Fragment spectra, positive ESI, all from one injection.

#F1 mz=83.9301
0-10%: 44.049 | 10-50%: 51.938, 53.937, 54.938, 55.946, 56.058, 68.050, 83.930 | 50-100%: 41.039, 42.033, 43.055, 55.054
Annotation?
No formula scored well. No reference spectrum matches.

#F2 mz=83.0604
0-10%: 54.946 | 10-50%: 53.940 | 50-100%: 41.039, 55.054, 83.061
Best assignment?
Ion C4H7N2+, likely [M+H]+ of C4H6N2; structure open.

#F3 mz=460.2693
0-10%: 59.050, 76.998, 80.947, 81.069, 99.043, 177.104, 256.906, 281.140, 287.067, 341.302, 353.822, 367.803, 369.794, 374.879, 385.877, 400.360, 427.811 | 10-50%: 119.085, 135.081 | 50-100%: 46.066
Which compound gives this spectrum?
Tentative composition C26H38NO6+.
Assigned peaks: 46.066 C2H8N+; 119.085 C9H11+; 135.081 C9H11O+
Structure candidates for C26H37NO6 [M+H]+, most likely first: 0.19 Militarinone A, CCC(C)CC(C)C=C(C)C=CC=CC(=O)c1c(O)c(C2(O)CCC(O)CC2)cn(O)c1=O; 0.81 none of these

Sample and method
Sample origin: Homo sapiens
Instrument: 6545 Q-TOF LC/MS
Dataset: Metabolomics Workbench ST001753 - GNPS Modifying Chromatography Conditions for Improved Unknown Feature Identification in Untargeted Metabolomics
Keywords: GNPS
